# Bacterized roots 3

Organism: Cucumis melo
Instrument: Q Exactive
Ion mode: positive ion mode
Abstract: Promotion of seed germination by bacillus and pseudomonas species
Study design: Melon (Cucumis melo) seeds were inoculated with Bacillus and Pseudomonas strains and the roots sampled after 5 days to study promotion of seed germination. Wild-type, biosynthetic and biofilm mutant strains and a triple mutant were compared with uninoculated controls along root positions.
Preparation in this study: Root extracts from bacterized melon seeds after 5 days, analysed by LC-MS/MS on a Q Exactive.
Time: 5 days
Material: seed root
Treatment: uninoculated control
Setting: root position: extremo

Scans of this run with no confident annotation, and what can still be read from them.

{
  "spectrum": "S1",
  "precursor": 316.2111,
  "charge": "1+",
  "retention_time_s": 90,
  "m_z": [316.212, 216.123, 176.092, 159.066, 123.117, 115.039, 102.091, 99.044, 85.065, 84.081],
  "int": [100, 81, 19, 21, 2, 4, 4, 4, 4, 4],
  "annotation": ["precursor", "C10H18NO4+", "C7H14NO4+", "C7H11O4+", "", "C5H7O3+", "C5H12NO+", "C5H7O2+", "C5H9O+", "C5H10N+"]
}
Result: [M+H]+ of C16H29NO5; best candidate, uncertain: COC(=O)CCC(=O)OCCN1C(C)(C)CC(O)CC1(C)C. Estimated probability 0.66.
Structure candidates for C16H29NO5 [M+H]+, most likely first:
  0.66 COC(=O)CCC(=O)OCCN1C(C)(C)CC(O)CC1(C)C
  0.06 C=C(CC(=O)OC)OOCCN1C(C)(C)CC(O)CC1(C)C
  0.03 COC(=O)CCC(=O)OCCN1C(C)(C)CCC(O)C1(C)C
  0.25 not listed

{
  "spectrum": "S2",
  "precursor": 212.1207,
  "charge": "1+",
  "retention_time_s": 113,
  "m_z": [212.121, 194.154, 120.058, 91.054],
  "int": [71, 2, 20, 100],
  "annotation": ["precursor", "", "C5H11ClN+ loss of C7H8", "C7H7+"]
}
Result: Likely formula C12H18ClN ([M+H]+, ion C12H19ClN+). Class: Benzene and substituted derivatives. Estimated probability 0.73.
Structure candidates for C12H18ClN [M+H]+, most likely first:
  0.21 Mefenorex, CC(Cc1ccccc1)NCCCCl
  0.79 not listed

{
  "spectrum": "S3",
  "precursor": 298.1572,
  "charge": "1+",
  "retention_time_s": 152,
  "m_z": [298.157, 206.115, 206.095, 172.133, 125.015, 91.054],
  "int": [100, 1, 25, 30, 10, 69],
  "annotation": ["precursor", "", "C9H17ClNO2+ loss of C7H8", "C9H18NO2+", "C7H6Cl+", "C7H7+"]
}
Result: Tentative composition C16H25ClNO2+. Estimated probability 0.62.

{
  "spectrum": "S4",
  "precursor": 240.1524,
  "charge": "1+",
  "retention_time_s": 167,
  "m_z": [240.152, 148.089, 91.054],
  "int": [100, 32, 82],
  "annotation": ["precursor", "C7H15ClN+ loss of C7H8", "C7H7+"]
}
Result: Likely formula C14H22ClN ([M+H]+, ion C14H23ClN+). Class: Benzene and substituted derivatives. Estimated probability 0.81.

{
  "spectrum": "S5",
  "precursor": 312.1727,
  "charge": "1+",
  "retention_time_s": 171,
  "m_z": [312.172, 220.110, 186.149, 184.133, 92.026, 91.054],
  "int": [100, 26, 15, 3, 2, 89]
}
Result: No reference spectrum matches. Ranked ion formulas (unconfirmed): C17H27ClNO2+ 0.38. Fragments with one fitting formula: 91.054 C7H7+. Commonly read as 91.054 (benzyl or tropylium), though other structures fit.

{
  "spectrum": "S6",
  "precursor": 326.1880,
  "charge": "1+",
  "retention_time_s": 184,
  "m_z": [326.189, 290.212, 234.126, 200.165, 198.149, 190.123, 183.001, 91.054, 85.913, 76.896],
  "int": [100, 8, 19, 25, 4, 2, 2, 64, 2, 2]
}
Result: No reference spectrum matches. Ranked ion formulas (unconfirmed): C18H29ClNO2+ 0.14. Losses from the precursor: HCl to 290.212. Fragments with one fitting formula: 91.054 C7H7+. Commonly read as 91.054 (benzyl or tropylium), though other structures fit.

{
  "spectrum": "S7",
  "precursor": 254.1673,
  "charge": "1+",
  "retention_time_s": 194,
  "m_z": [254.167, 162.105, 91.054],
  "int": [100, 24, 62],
  "annotation": ["precursor", "C8H17ClN+ loss of C7H8", "C7H7+"]
}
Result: Likely formula C15H24ClN ([M+H]+, ion C15H25ClN+). Class: Benzene and substituted derivatives. Estimated probability 0.84.

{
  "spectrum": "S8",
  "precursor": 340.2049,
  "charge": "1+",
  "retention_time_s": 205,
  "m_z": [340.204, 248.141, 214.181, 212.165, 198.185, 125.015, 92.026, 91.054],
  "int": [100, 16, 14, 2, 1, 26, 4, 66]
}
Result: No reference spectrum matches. Ranked ion formulas (unconfirmed): C19H31ClNO2+ 0.10. Fragments with one fitting formula: 91.054 C7H7+. Commonly read as 91.054 (benzyl or tropylium), though other structures fit.
